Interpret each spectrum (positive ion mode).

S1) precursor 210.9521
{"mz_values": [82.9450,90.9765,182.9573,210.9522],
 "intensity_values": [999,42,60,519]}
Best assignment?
Reads as inorganic or metal-containing ion. It comes off at 0.3 min.

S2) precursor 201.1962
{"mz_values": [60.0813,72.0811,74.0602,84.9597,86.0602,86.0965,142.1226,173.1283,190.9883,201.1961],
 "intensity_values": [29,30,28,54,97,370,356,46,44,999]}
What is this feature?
C11H25N2O+; most likely C11H25N2O as [M]+. No structure assigned. It comes off at 0.4 min.
Peaks:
201.1961: precursor
142.1226: C8H16NO+
86.0965: C5H12N+
86.0602: C4H8NO+
74.0602: C3H8NO+
72.0811: C4H10N+
60.0813: C3H10N+
Structure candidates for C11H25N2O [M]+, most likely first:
0.18 CCC(=O)NCCCCC[N+](C)(C)C (in silico)
0.82 something else

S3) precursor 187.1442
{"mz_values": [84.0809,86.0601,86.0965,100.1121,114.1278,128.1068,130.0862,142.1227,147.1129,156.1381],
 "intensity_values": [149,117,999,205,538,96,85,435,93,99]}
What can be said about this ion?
Tentative composition C9H19N2O2+. May be an in-source fragment. It comes off at 0.5 min.
Peaks:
147.1129: C6H15N2O2+
142.1227: C8H16NO+
130.0862: C6H12NO2+
128.1068: C7H14NO+
114.1278: C7H16N+
100.1121: C6H14N+
86.0965: C5H12N+
86.0601: C4H8NO+
84.0809: C5H10N+

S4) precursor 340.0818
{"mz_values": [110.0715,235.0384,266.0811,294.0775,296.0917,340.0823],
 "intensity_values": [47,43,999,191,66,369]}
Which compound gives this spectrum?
Tentative composition C18H14NO6+. It comes off at 0.8 min.
Peaks:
340.0823: precursor
296.0917: C17H14NO4+
266.0811: C16H12NO3+

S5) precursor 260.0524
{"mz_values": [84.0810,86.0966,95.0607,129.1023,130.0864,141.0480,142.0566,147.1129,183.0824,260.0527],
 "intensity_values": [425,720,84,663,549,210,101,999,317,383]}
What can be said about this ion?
Unassigned. It comes off at 0.9 min.

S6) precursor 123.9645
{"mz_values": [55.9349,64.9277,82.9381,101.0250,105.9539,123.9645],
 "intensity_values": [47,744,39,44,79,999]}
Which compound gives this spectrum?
Reads as inorganic or metal-containing ion. It comes off at 0.9 min.

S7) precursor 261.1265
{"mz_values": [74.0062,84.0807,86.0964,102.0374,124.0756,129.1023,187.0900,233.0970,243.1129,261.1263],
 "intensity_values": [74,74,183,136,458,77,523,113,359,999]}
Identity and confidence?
Tentative composition C11H21N2O3S+. It comes off at 1.1 min.
Peaks:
261.1263: precursor
187.0900: C8H15N2OS+
129.1023: C6H13N2O+
124.0756: C7H10NO+
102.0374: C4H8NS+
86.0964: C5H12N+
84.0807: C5H10N+
74.0062: C2H4NS+

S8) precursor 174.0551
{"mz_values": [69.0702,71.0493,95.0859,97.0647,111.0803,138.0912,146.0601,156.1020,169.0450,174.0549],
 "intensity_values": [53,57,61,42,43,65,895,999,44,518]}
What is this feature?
C10H8NO2+; most likely C10H7NO2 as [M+H]+. No structure assigned. It comes off at 1.1 min.

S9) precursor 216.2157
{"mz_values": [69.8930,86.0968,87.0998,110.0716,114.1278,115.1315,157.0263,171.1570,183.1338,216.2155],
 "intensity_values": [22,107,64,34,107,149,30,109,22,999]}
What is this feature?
Tentative composition C12H27N2O+. The selected precursor is its M+1 isotope peak. It comes off at 1.3 min.

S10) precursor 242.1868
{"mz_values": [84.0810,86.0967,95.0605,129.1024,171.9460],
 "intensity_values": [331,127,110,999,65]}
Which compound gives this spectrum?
C12H24N3O2+; most likely C12H23N3O2 as [M+H]+. No structure assigned. Class: Carboxylic acids and derivatives. It comes off at 1.4 min.
Peaks:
129.1024: C6H13N2O+
95.0605: C5H7N2+
86.0967: C5H12N+
84.0810: C5H10N+

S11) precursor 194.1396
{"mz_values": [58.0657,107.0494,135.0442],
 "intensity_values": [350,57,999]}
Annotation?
Fragments with one fitting formula: 58.0657 C3H8N+. It comes off at 1.4 min.

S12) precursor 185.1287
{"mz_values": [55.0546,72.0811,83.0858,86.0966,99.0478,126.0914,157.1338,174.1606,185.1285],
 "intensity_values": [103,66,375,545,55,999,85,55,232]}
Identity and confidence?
The ion is C9H17N2O2+. This scan alone may not settle the call. It comes off at 1.6 min.
Peaks:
185.1285: precursor
157.1338: C8H17N2O+
126.0914: C7H12NO+
86.0966: C5H12N+
83.0858: C6H11+
72.0811: C4H10N+
55.0546: C4H7+

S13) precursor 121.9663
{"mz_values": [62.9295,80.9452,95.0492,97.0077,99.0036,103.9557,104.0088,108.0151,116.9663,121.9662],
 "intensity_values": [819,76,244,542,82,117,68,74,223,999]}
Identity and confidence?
Losses from the precursor: H2O to 103.9557. It comes off at 1.8 min.

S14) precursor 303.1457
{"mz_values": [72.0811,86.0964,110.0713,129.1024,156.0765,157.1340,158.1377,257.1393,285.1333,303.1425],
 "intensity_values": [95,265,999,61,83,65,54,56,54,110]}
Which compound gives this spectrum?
Tentatively Histidinyl-Phenylalanine, NC(Cc1cnc[nH]1)C(=O)NC(Cc1ccccc1)C(=O)O or a related isomer (C15H18N4O3, [M+H]+). Class: Carboxylic acids and derivatives. It comes off at 1.9 min.
Peaks:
303.1425: precursor
257.1393: C14H17N4O+
156.0765: C6H10N3O2+
129.1024: C6H13N2O+
110.0713: C5H8N3+
86.0964: C5H12N+
72.0811: C4H10N+
Structure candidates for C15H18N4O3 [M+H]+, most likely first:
0.17 Histidinyl-Phenylalanine, NC(Cc1cnc[nH]1)C(=O)NC(Cc1ccccc1)C(=O)O
0.05 Phe-his, NC(Cc1ccccc1)C(=O)NC(Cc1cnc[nH]1)C(=O)O
0.78 something else

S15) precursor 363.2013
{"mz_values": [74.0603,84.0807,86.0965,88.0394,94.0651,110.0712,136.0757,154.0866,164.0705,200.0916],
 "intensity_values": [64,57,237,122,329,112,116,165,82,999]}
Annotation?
Fragments with one fitting formula: 154.0866 C8H12NO2+, 136.0757 C8H10NO+, 110.0712 C5H8N3+, 94.0651 C6H8N+, 88.0394 C3H6NO2+, 86.0965 C5H12N+, 84.0807 C5H10N+, 74.0603 C3H8NO+. Possible markers: 86.0965 (leucine or isoleucine immonium). It comes off at 2.0 min.

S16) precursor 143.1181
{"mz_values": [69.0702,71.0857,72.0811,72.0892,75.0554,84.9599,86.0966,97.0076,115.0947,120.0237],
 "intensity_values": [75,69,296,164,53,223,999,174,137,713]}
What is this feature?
Tentative composition C7H15N2O+. May be an in-source fragment. Much of the strong signal is not assigned to this ion. It comes off at 2.1 min.

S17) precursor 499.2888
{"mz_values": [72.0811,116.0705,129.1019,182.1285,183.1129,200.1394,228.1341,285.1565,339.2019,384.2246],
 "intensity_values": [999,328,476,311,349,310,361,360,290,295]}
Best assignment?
C22H39N6O7+; most likely C22H38N6O7 as [M+H]+. No structure assigned. Class: Polypeptides. It comes off at 2.4 min.
Peaks:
384.2246: C17H30N5O5+
339.2019: C16H27N4O4+
285.1565: C12H21N4O4+
228.1341: C10H18N3O3+
200.1394: C9H18N3O2+
183.1129: C9H15N2O2+
182.1285: C9H16N3O+
129.1019: C6H13N2O+
116.0705: C5H10NO2+
72.0811: C4H10N+
Structure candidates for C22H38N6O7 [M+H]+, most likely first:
0.12 CC(C)C(NC(=O)C(N)CCC(N)=O)C(=O)NCC(=O)NC(C(=O)N1CCCC1C(=O)O)C(C)C (in silico)
0.88 something else

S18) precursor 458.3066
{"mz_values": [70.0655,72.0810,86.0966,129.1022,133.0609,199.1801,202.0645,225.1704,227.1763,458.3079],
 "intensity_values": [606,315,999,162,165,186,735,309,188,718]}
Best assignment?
Fragments with one fitting formula: 129.1022 C6H13N2O+, 86.0966 C5H12N+, 72.0810 C4H10N+, 70.0655 C4H8N+. Possible markers: 86.0966 (leucine or isoleucine immonium), 70.0655 (proline immonium). It comes off at 2.4 min.

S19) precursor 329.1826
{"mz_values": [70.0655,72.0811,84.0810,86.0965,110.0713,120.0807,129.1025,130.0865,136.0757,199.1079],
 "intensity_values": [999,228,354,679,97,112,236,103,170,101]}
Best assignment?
Tentative composition C14H25N4O5+. It comes off at 2.6 min.
Peaks:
199.1079: C9H15N2O3+
136.0757: C8H10NO+
130.0865: C6H12NO2+
129.1025: C6H13N2O+
120.0807: C8H10N+
110.0713: C5H8N3+
86.0965: C5H12N+
84.0810: C5H10N+
72.0811: C4H10N+
70.0655: C4H8N+

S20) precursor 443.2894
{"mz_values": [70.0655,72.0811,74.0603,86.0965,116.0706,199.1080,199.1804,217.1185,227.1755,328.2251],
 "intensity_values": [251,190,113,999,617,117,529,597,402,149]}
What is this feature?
Tentative formulas, best first: C26H39N2O4+ (score 0.62, explains 87%). If right, neutral C26H38N2O4, [M+H]+. Assuming C26H39N2O4+: peaks explained: 227.1755 C12H23N2O2+, 217.1185 C9H17N2O4+, 199.1804 C11H23N2O+, 199.1080 C9H15N2O3+, 116.0706 C5H10NO2+, 86.0965 C5H12N+, 74.0603 C3H8NO+, 72.0811 C4H10N+, 70.0655 C4H8N+. It comes off at 2.6 min.

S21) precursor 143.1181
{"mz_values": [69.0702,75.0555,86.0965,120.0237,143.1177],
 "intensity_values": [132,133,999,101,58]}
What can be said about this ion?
C7H15N2O+; most likely C7H14N2O as [M+H]+. No structure assigned. Class: Carboxylic acids and derivatives. It comes off at 2.7 min.
Peaks:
143.1177: precursor
86.0965: C5H12N+
75.0555: C2H7N2O+
69.0702: C5H9+

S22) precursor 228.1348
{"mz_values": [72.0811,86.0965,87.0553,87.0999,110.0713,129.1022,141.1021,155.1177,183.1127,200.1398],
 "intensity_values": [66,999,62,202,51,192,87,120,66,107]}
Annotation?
Tentative formulas, best first: C10H18N3O3+ (score 0.26, explains 84%). Losses from the precursor: CO to 200.1398. Fragments with one fitting formula: 155.1177 C8H15N2O+, 141.1021 C7H13N2O+, 129.1022 C6H13N2O+, 110.0713 C5H8N3+, 87.0553 C3H7N2O+, 86.0965 C5H12N+, 72.0811 C4H10N+. Possible markers: 86.0965 (leucine or isoleucine immonium). It comes off at 2.7 min.

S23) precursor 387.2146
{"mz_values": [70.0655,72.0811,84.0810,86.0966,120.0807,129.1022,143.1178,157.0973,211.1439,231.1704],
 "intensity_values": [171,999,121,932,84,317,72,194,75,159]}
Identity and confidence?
Tentative formulas, best first: C19H27N6O3+ (score 0.11, explains 100%). Fragments with one fitting formula: 157.0973 C7H13N2O2+, 143.1178 C7H15N2O+, 129.1022 C6H13N2O+, 120.0807 C8H10N+, 86.0966 C5H12N+, 84.0810 C5H10N+, 72.0811 C4H10N+, 70.0655 C4H8N+. Possible markers: 86.0966 (leucine or isoleucine immonium), 70.0655 (proline immonium). It comes off at 2.7 min.

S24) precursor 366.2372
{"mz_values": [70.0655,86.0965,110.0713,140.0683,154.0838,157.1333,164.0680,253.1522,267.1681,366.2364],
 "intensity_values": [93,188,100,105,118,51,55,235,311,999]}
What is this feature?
C17H33N3NaO4+; most likely C17H33N3O4 as [M+Na]+. No structure assigned. It comes off at 2.8 min.
Peaks:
366.2364: precursor
267.1681: C12H24N2NaO3+
253.1522: C11H22N2NaO3+
164.0680: C7H11NNaO2+
157.1333: C8H17N2O+
154.0838: C6H13NNaO2+
140.0683: C5H11NNaO2+
110.0713: C5H8N3+
86.0965: C5H12N+
70.0655: C4H8N+

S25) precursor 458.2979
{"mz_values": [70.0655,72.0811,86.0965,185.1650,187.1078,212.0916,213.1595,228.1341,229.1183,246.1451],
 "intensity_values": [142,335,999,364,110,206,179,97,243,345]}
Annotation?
C21H40N5O6+; most likely C21H39N5O6 as [M+H]+. No structure assigned. Class: Polypeptides. It comes off at 2.8 min.
Peaks:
246.1451: C10H20N3O4+
229.1183: C10H17N2O4+
228.1341: C10H18N3O3+
213.1595: C11H21N2O2+
212.0916: C10H14NO4+
187.1078: C8H15N2O3+
185.1650: C10H21N2O+
86.0965: C5H12N+
72.0811: C4H10N+
70.0655: C4H8N+

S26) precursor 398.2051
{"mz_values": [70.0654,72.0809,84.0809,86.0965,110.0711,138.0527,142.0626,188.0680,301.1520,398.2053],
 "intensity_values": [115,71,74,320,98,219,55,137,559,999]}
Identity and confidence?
Tentatively Phe-Leu-Pro, CC(C)CC(NC(=O)C(N)Cc1ccccc1)C(=O)N1CCCC1C(=O)O or a related isomer (C20H29N3O4, [M+Na]+). Class: Carboxylic acids and derivatives. It comes off at 2.8 min.
Peaks:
398.2053: precursor
301.1520: C15H22N2NaO3+
188.0680: C9H11NNaO2+
142.0626: C8H9NNa+
138.0527: C5H9NNaO2+
110.0711: C5H8N3+
86.0965: C5H12N+
84.0809: C5H10N+
72.0809: C4H10N+
70.0654: C4H8N+
Structure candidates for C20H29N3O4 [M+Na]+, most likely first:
0.10 Phe-Ile-Pro, CCC(C)C(NC(=O)C(N)Cc1ccccc1)C(=O)N1CCCC1C(=O)O
0.10 Phe-Leu-Pro, CC(C)CC(NC(=O)C(N)Cc1ccccc1)C(=O)N1CCCC1C(=O)O
0.80 something else

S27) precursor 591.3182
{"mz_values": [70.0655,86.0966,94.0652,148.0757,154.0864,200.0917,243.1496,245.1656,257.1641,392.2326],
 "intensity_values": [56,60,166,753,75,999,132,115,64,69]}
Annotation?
C33H43N4O6+; most likely C33H42N4O6 as [M+H]+. No structure assigned. Class: Tetrapyrroles and derivatives. It comes off at 2.8 min.
Peaks:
392.2326: C24H30N3O2+
257.1641: C16H21N2O+
245.1656: C15H21N2O+
243.1496: C15H19N2O+
200.0917: C9H14NO4+
154.0864: C8H12NO2+
148.0757: C9H10NO+
94.0652: C6H8N+
86.0966: C5H12N+
70.0655: C4H8N+

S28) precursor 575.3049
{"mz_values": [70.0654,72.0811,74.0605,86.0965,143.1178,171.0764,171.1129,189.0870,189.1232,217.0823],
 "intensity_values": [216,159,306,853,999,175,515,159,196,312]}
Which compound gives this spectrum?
Fragments with one fitting formula: 171.1129 C8H15N2O2+, 171.0764 C7H11N2O3+, 143.1178 C7H15N2O+, 86.0965 C5H12N+, 74.0605 C3H8NO+, 72.0811 C4H10N+, 70.0654 C4H8N+. Possible markers: 86.0965 (leucine or isoleucine immonium), 70.0654 (proline immonium). It comes off at 2.8 min.

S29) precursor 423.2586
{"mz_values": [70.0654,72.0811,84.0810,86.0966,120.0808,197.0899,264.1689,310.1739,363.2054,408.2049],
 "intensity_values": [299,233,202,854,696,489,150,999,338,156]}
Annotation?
Fragments with one fitting formula: 120.0808 C8H10N+, 86.0966 C5H12N+, 84.0810 C5H10N+, 72.0811 C4H10N+, 70.0654 C4H8N+. Possible markers: 120.0808 (phenylalanine immonium), 86.0966 (leucine or isoleucine immonium), 84.0810 (lysine or pipecolate immonium). It comes off at 3.0 min.

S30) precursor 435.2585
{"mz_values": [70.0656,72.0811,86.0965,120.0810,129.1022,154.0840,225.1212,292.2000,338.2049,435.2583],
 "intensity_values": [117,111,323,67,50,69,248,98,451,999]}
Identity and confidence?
Tentative composition C20H36N4NaO5+. It comes off at 3.1 min.
Peaks:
435.2583: precursor
338.2049: C15H29N3NaO4+
292.2000: C14H27N3NaO2+
225.1212: C9H18N2NaO3+
154.0840: C6H13NNaO2+
129.1022: C6H13N2O+
120.0810: C8H10N+
86.0965: C5H12N+
72.0811: C4H10N+
70.0656: C4H8N+
Structure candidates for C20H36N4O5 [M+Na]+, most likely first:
0.14 CCC(C)C(N)C(=O)NC(CC(C)C)C(=O)NC(C)C(=O)N1CCCC1C(=O)O
0.04 CCC(C)C(N)C(=O)NC(C)C(=O)NC(C(=O)N1CCCC1C(=O)O)C(C)CC (in silico)
0.82 something else

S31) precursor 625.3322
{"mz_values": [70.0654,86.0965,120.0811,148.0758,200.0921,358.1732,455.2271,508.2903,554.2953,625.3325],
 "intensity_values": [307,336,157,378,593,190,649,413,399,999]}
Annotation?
Fragments with one fitting formula: 120.0811 C8H10N+, 86.0965 C5H12N+, 70.0654 C4H8N+. Possible markers: 120.0811 (phenylalanine immonium), 86.0965 (leucine or isoleucine immonium), 70.0654 (proline immonium). It comes off at 3.1 min.

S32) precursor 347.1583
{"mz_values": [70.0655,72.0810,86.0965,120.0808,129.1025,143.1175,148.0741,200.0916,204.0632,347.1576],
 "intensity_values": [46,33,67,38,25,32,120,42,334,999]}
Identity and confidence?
Fragments with one fitting formula: 143.1175 C7H15N2O+, 129.1025 C6H13N2O+, 120.0808 C8H10N+, 86.0965 C5H12N+, 72.0810 C4H10N+, 70.0655 C4H8N+. Possible markers: 86.0965 (leucine or isoleucine immonium). It comes off at 3.1 min.

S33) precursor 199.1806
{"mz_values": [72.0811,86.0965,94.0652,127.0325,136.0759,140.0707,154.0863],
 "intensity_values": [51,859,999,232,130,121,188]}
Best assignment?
Tentative composition C11H23N2O+. It comes off at 3.2 min.
Peaks:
94.0652: C6H8N+
86.0965: C5H12N+
72.0811: C4H10N+

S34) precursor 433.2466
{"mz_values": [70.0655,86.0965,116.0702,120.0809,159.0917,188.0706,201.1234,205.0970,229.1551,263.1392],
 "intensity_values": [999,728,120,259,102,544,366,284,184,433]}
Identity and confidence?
Tentative composition C22H33N4O5+. This scan alone may not settle the call. It comes off at 3.2 min.
Peaks:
263.1392: C14H19N2O3+
229.1551: C11H21N2O3+
205.0970: C11H13N2O2+
201.1234: C9H17N2O3+
188.0706: C11H10NO2+
159.0917: C10H11N2+
120.0809: C8H10N+
116.0702: C5H10NO2+
86.0965: C5H12N+
70.0655: C4H8N+

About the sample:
Source given for the study: environmental samples
Mass spectrometer: Q Exactive
Run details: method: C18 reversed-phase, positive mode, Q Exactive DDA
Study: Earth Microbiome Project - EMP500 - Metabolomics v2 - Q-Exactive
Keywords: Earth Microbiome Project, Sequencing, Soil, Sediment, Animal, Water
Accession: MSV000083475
